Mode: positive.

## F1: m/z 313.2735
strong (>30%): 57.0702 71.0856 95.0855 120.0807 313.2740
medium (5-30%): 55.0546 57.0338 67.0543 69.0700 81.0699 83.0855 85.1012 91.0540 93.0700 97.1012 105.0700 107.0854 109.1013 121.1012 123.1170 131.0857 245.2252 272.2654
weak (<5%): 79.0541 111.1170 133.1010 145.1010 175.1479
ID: By mass alone: 123.1170 C9H15+, 111.1170 C8H15+, 109.1013 C8H13+, 107.0854 C8H11+, 105.0700 C8H9+, 97.1012 C7H13+, 95.0855 C7H11+, 93.0700 C7H9+, 91.0540 C7H7+, 85.1012 C6H13+, 83.0855 C6H11+, 81.0699 C6H9+, 79.0541 C6H7+, 71.0856 C5H11+, 69.0700 C5H9+, 67.0543 C5H7+, 57.0702 C4H9+, 57.0338 C3H5O+, 55.0546 C4H7+. Commonly read as 91.0540 (benzyl or tropylium), though other structures fit. RT = 213 s

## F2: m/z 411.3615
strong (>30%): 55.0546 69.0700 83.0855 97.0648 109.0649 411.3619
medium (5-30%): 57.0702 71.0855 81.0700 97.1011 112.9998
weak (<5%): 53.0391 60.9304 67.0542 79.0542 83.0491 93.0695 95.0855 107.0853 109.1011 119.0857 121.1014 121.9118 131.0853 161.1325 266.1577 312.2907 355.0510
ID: [M+H]+ of C29H46O; best candidate, uncertain: Stigmasta-4,22-dien-3-one, CCC(C=CC(C)C1CCC2C3CCC4=CC(=O)CCC4(C)C3CCC12C)C(C)C. Class: Steroids and steroid derivatives. Estimated probability 0.58. RT = 237 s.
Assigned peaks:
- 55.0546 = C4H7+
- 57.0702 = C4H9+
- 67.0542 = C5H7+
- 69.0700 = C5H9+
- 71.0855 = C5H11+
- 81.0700 = C6H9+
- 83.0491 = C5H7O+
- 83.0855 = C6H11+
- 95.0855 = C7H11+
- 97.0648 = C6H9O+
- 97.1011 = C7H13+
- 109.0649 = C7H9O+
- 109.1011 = C8H13+
- 411.3619 = C29H47O+ precursor
Possible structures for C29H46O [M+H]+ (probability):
- Stigmasta-4,22-dien-3-one, CCC(C=CC(C)C1CCC2C3CCC4=CC(=O)CCC4(C)C3CCC12C)C(C)C, p=0.58
- other, p=0.42

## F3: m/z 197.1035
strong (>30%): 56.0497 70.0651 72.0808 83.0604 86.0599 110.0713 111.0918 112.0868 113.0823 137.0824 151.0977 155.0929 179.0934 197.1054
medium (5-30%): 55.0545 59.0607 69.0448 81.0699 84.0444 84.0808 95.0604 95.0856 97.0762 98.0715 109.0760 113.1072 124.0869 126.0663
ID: Best ion formula, uncertain: C8H13N4O2+. Estimated probability 0.77. RT = 312 s.
Assigned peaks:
- 55.0545 = C4H7+
- 56.0497 = C3H6N+
- 59.0607 = C2H7N2+
- 69.0448 = C3H5N2+
- 70.0651 = C4H8N+
- 72.0808 = C4H10N+
- 81.0699 = C6H9+
- 83.0604 = C4H7N2+
- 84.0444 = C4H6NO+
- 84.0808 = C5H10N+
- 86.0599 = C4H8NO+
- 95.0604 = C5H7N2+
- 97.0762 = C5H9N2+
- 98.0715 = C4H8N3+ loss of C4H5NO2
- 109.0760 = C6H9N2+ loss of C2H4N2O2
- 110.0713 = C5H8N3+ loss of C3H5NO2
- 111.0918 = C6H11N2+ loss of C2H2N2O2
- 112.0868 = C5H10N3+ loss of C3H3NO2
- 113.0823 = C4H9N4+ loss of C4H4O2
- 113.1072 = C6H13N2+ loss of C2N2O2
- 124.0869 = C6H10N3+ loss of C2H3NO2
- 126.0663 = C5H8N3O+ loss of C3H5NO
- 137.0824 = C6H9N4+ loss of C2H4O2
- 151.0977 = C7H11N4+ loss of CH2O2
- 155.0929 = C6H11N4O+ loss of C2H2O
- 179.0934 = C8H11N4O+ loss of H2O
- 197.1054 = C8H13N4O2+ precursor

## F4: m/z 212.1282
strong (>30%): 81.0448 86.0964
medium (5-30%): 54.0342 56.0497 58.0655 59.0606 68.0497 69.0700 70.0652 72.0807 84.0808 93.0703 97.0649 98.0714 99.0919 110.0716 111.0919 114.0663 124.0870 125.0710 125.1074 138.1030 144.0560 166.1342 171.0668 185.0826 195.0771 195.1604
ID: Best ion formula, uncertain: C11H18NO3+. This ion alone may not settle the call. RT = 327 s

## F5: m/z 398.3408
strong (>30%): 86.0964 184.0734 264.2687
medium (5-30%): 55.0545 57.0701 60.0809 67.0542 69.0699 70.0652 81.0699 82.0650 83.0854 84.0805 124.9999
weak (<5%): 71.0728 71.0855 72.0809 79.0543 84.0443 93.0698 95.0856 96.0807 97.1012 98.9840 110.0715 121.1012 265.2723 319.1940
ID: By mass alone: 86.0964 C5H12N+, 84.0805 C5H10N+, 83.0854 C6H11+, 82.0650 C5H8N+, 81.0699 C6H9+, 70.0652 C4H8N+, 69.0699 C5H9+, 67.0542 C5H7+, 60.0809 C3H10N+, 57.0701 C4H9+, 55.0545 C4H7+. RT = 346 s

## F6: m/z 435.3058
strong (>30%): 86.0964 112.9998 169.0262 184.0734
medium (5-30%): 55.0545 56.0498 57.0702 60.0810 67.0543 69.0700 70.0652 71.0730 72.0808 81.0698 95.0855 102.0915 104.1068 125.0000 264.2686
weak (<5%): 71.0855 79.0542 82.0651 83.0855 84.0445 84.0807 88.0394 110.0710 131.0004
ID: By mass alone: 104.1068 C5H14NO+, 102.0915 C5H12NO+, 95.0855 C7H11+, 86.0964 C5H12N+, 81.0698 C6H9+, 72.0808 C4H10N+, 70.0652 C4H8N+, 69.0700 C5H9+, 67.0543 C5H7+, 60.0810 C3H10N+, 57.0702 C4H9+, 56.0498 C3H6N+, 55.0545 C4H7+. Commonly read as 70.0652 (proline immonium), though other structures fit. RT = 347 s

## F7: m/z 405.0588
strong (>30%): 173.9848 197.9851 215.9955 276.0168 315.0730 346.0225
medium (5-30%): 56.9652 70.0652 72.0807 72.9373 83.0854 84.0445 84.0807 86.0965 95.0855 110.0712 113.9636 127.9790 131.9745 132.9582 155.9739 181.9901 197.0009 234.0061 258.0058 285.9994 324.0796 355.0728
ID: Mass differences fit C5H7NO3 to 276.0168. By mass alone: 110.0712 C5H8N3+, 95.0855 C7H11+, 86.0965 C5H12N+, 84.0807 C5H10N+, 84.0445 C4H6NO+, 83.0854 C6H11+, 72.0807 C4H10N+, 70.0652 C4H8N+. RT = 356 s

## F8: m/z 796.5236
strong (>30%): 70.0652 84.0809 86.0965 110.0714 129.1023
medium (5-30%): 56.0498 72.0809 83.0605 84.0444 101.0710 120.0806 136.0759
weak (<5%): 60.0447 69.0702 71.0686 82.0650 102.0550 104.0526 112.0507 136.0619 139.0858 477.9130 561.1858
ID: By mass alone: 136.0759 C8H10NO+, 129.1023 C6H13N2O+, 120.0806 C8H10N+, 110.0714 C5H8N3+, 101.0710 C4H9N2O+, 86.0965 C5H12N+, 84.0809 C5H10N+, 84.0444 C4H6NO+, 83.0605 C4H7N2+, 72.0809 C4H10N+, 70.0652 C4H8N+, 56.0498 C3H6N+. Commonly read as 120.0806 (phenylalanine immonium), 110.0714 (histidine immonium), 86.0965 (leucine or isoleucine immonium), though other structures fit. RT = 372 s

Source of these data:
Source: Mus musculus
Acquired on: Q Exactive
Run details: health: Chagas disease; treatment: Trypanosoma cruzi infection; method: reverse phase C8, positive ESI, Q Exactive Plus, ddMS2; time: 89 days post infection; material: cecum tissue
Dataset: Mice GIMap Large-Intestine Positive
